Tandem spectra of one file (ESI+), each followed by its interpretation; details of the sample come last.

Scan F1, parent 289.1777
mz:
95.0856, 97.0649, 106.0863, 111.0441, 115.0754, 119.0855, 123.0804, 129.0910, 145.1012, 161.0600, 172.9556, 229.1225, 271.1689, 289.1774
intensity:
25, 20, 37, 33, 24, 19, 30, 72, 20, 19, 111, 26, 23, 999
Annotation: C16H26NaO3+; most likely C16H26O3 as [M+Na]+. No structure assigned. Another ion of the same compound would help confirm this. RT 538 s.

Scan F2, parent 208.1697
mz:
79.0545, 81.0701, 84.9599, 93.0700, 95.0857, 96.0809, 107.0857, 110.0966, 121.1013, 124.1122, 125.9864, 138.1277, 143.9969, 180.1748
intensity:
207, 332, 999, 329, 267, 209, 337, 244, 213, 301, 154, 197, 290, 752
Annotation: Neutral losses: CO to 180.1748. Best ion formula, uncertain: C13H22NO+. RT 548 s.

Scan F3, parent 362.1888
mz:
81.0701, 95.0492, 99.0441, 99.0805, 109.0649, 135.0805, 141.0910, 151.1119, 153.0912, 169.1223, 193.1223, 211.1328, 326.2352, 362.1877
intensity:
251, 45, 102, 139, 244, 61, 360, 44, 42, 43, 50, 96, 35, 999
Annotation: Fragments with one fitting formula: 141.0910 C8H13O2+, 109.0649 C7H9O+, 99.0805 C6H11O+, 99.0441 C5H7O2+, 81.0701 C6H9+. RT 397 s.

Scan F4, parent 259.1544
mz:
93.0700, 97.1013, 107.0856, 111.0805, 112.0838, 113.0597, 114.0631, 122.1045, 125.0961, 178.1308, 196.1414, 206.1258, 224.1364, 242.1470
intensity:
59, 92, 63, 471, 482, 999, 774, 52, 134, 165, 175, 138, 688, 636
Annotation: Assigned ions: 125.0961 C8H13O+, 113.0597 C6H9O2+, 111.0805 C7H11O+, 97.1013 C7H13+. C13H23O5+; most likely C13H22O5 as [M+H]+. No structure assigned. Much of the strong signal is not assigned to this ion. RT 388 s.

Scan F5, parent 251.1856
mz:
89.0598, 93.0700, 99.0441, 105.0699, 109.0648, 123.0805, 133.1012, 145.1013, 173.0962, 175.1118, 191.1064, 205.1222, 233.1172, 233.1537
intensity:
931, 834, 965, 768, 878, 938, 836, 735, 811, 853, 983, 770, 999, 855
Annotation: C12H27O5+; most likely C12H26O5 as [M+H]+. No structure assigned. A better scan would help confirm this. RT 340 s.
Ranked candidates for C12H26O5 [M+H]+: Tetraethyleneglycol monobutyl ether, CCCCOCCOCCOCCOCCO 31%; not listed 69%

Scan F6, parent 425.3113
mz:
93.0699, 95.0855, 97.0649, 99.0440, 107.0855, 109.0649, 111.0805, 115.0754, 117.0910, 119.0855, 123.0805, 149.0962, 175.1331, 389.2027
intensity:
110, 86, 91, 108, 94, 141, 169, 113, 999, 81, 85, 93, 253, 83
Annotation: Assigned ions: 175.1331 C9H19O3+, 117.0910 C6H13O2+. Likely PPG (7), CC(O)COC(C)COC(C)COC(C)COC(C)COC(C)COC(C)CO or a close isomer (C21H44O8, [M+H]+). RT 423 s.
Ranked candidates for C21H44O8 [M+H]+: PPG (7), CC(O)COC(C)COC(C)COC(C)COC(C)COC(C)COC(C)CO 41%; CC(O)C(C)OCC(COC(C)C(C)O)(COC(C)C(C)O)C(O)C(C)C(C)O 4%; OCCCOCCCOCCCOCCCOCCCOCCCOCCCO 3%; not listed 52%

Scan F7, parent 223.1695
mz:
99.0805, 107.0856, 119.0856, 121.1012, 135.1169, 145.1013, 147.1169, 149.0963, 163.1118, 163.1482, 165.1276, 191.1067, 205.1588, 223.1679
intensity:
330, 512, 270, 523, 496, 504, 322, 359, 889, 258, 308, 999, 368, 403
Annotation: Neutral losses: H2O to 205.1588, C2H4O2 to 163.1482. Peaks explained: 163.1118 C11H15O+, 145.1013 C11H13+, 135.1169 C10H15+, 107.0856 C8H11+. C14H23O2+; most likely C14H22O2 as [M+H]+. No structure assigned. RT 510 s.

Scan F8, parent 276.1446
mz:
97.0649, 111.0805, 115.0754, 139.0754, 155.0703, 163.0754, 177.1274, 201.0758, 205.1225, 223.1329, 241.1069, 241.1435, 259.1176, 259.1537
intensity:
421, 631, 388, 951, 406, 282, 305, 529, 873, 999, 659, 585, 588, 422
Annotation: Neutral losses: NH3 to 259.1176, H2O + NH3 to 241.1069. Assigned ions: 241.1069 C12H17O5+, 139.0754 C8H11O2+, 111.0805 C7H11O+. C12H22NO6+; most likely C12H18O6 as [M+NH4]+. No structure assigned. RT 236 s.

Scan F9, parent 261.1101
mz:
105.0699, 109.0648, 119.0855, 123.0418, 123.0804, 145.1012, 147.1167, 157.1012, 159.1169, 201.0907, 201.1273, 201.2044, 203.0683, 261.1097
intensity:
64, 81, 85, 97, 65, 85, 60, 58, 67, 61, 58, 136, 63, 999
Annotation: The ion is C13H18NaO4+. Another ion of the same compound would help confirm this. RT 400 s.

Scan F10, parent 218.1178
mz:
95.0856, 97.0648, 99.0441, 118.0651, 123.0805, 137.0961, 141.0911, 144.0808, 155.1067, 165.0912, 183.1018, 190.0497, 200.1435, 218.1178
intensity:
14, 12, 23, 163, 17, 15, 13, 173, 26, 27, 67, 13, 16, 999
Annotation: C13H16NO2+; most likely C13H15NO2 as [M+H]+. No structure assigned. RT 233 s.

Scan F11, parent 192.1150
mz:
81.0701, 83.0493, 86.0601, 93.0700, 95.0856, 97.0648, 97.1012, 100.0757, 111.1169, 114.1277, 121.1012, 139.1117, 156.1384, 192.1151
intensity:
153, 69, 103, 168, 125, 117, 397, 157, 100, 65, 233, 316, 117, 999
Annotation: Neutral losses: HCl to 156.1384. C9H19ClNO+; most likely C9H18ClNO as [M+H]+. No structure assigned. RT 460 s.
Ranked candidates for C9H18ClNO [M+H]+: 9-chlorononanamide, NC(=O)CCCCCCCCCl 44%; not listed 56%

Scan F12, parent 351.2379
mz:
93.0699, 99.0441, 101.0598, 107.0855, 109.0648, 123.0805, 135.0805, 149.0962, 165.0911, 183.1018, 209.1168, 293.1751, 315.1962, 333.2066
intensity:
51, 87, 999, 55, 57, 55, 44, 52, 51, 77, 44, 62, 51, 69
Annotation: Tentative formulas, best first: C17H35O7+ (82% of fragment height). Top candidate: [M+H]+ of C17H34O7. Assuming C17H35O7+: main product ions: 101.0598 C5H9O2+, 99.0441 C5H7O2+. RT 430 s.

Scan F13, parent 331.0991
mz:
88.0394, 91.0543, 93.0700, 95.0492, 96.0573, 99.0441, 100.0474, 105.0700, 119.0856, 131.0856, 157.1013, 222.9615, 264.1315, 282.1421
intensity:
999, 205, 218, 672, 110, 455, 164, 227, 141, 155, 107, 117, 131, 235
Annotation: Fragments with one fitting formula: 105.0700 C8H9+, 99.0441 C5H7O2+, 95.0492 C6H7O+, 93.0700 C7H9+, 88.0394 C3H6NO2+. RT 405 s.

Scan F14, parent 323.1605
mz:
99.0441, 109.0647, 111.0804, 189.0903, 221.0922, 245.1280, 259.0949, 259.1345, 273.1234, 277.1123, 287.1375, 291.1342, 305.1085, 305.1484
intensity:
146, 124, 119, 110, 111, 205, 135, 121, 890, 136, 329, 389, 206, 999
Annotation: Neutral losses: CH4O to 291.1342. Fragments with one fitting formula: 111.0804 C7H11O+, 109.0647 C7H9O+, 99.0441 C5H7O2+. RT 223 s.

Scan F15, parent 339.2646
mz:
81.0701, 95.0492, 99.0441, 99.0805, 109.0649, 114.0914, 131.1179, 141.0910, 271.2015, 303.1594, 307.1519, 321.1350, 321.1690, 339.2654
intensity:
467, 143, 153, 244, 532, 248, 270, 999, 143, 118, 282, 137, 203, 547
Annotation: Neutral losses: C5H8 to 271.2015. Peaks explained: 141.0910 C8H13O2+, 131.1179 C6H15N2O+, 109.0649 C7H9O+, 81.0701 C6H9+. Best ion formula, uncertain: C19H35N2O3+. RT 314 s.

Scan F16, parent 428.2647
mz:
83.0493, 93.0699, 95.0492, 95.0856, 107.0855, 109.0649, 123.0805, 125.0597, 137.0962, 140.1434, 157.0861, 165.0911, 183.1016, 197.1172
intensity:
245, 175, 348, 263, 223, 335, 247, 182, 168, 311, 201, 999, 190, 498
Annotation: C22H38NO7+; most likely C22H37NO7 as [M+H]+. No structure assigned. RT 510 s.

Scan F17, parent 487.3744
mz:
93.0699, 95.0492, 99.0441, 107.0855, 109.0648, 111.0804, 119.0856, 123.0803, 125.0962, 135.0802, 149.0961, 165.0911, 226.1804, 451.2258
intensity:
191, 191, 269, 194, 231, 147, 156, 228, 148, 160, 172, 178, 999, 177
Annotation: Best ion formula, uncertain: C26H51N2O6+. Another ion of the same compound would help confirm this. RT 445 s.

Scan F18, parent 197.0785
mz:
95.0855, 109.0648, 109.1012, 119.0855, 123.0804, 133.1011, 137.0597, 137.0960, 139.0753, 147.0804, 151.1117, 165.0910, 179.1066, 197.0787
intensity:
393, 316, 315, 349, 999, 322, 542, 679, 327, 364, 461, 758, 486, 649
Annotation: Likely Dimethyl adipate, COC(=O)CCCCC(=O)OC (C8H14O4, [M+Na]+). Another ion of the same compound would help confirm this. RT 355 s.

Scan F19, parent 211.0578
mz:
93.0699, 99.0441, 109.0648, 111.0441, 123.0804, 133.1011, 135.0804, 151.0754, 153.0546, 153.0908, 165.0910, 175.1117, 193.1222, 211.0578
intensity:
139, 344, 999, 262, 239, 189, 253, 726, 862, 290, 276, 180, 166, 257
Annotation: Fragments with one fitting formula: 111.0441 C6H7O2+, 109.0648 C7H9O+, 99.0441 C5H7O2+. RT 225 s.

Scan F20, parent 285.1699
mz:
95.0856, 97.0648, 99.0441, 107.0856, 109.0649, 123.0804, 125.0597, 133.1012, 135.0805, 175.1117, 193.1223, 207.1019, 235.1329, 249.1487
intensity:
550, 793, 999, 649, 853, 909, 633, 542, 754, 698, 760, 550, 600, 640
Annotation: Neutral losses: 2 H2O to 249.1487. C15H25O5+; most likely C15H24O5 as [M+H]+. No structure assigned. RT 334 s.

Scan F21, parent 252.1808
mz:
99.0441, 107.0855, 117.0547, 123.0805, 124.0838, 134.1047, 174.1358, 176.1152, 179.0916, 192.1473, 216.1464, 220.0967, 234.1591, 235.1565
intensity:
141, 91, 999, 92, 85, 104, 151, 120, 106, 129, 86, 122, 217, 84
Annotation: Main product ions: 179.0916 C7H15O5+, 117.0547 C5H9O3+, 107.0855 C8H11+, 99.0441 C5H7O2+. Best ion formula, uncertain: C11H26NO5+. RT 426 s.

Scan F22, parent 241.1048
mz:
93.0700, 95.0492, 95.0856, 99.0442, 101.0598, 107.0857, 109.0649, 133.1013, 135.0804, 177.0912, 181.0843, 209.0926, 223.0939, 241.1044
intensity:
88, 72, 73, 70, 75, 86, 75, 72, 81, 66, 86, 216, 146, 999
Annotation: Neutral losses: H2O to 223.0939, C2H4O2 to 181.0843. The ion is C10H18NaO5+. Another ion of the same compound would help confirm this. RT 185 s.

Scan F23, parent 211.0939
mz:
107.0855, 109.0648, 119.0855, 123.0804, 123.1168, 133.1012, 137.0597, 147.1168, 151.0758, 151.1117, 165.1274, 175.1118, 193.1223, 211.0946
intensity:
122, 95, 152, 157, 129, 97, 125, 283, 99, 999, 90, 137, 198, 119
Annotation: Best ion formula, uncertain: C9H16NaO4+. A better scan would help confirm this. Much of the strong signal is not assigned to this ion. RT 424 s.

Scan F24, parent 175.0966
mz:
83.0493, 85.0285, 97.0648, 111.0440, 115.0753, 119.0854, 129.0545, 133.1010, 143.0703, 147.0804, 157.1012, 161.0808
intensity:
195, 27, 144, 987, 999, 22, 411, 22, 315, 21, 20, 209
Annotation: Neutral losses: CH4O to 143.0703, C2H6O to 129.0545, C2H4O2 to 115.0753. Fragment formulas: 115.0753 C6H11O2+, 111.0440 C6H7O2+. Likely Dimethyl adipate, COC(=O)CCCCC(=O)OC (C8H14O4, [M+H]+). RT 355 s.
Ranked candidates for C8H14O4 [M+H]+: Dimethyl adipate, COC(=O)CCCCC(=O)OC 75%; not listed 25%

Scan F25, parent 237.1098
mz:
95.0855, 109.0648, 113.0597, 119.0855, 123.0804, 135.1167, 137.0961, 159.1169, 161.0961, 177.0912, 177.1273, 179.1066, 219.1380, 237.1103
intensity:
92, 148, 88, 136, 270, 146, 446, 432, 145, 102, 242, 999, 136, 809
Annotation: Fragments: 179.1066 C11H15O2+, 137.0961 C9H13O+, 109.0648 C7H9O+. Best ion formula, uncertain: C11H18NaO4+. RT 415 s.

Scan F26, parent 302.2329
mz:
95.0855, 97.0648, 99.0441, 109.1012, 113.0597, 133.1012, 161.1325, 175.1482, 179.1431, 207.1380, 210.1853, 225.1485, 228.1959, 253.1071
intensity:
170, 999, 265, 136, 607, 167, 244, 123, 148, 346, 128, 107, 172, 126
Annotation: C16H32NO4+; most likely C16H28O4 as [M+NH4]+. No structure assigned. RT 464 s.

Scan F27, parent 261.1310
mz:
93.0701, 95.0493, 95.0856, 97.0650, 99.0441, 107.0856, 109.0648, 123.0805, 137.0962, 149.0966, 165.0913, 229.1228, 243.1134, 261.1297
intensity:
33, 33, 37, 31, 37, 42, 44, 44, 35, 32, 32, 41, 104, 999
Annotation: Fragments with one fitting formula: 137.0962 C9H13O+, 109.0648 C7H9O+, 107.0856 C8H11+, 95.0856 C7H11+, 95.0493 C6H7O+. RT 198 s.

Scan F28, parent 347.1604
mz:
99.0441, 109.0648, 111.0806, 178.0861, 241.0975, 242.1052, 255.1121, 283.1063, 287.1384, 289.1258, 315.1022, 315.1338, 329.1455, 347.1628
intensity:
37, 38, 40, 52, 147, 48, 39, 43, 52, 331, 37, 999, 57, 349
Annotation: Neutral losses: CH4O to 315.1338. C18H23N2O5+; most likely C18H22N2O5 as [M+H]+. No structure assigned. RT 235 s.

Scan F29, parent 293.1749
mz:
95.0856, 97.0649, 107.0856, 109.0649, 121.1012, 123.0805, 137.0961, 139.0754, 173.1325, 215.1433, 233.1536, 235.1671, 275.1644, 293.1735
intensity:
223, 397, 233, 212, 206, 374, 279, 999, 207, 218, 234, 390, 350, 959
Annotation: Neutral losses: H2O to 275.1644, C2H4O2 to 233.1536. Main product ions: 139.0754 C8H11O2+, 97.0649 C6H9O+. Best ion formula, uncertain: C17H25O4+. RT 542 s.

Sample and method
Source given for the study: environmental samples
Instrument: Q Exactive
Preparation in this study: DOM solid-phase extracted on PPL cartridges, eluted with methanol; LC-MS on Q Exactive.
Sample: material: seawater dissolved organic matter (PPL extract); extract: PPL solid-phase extraction, methanol; setting: water depth 2 m
Study: DOM - Patagonia Fjord
Keywords: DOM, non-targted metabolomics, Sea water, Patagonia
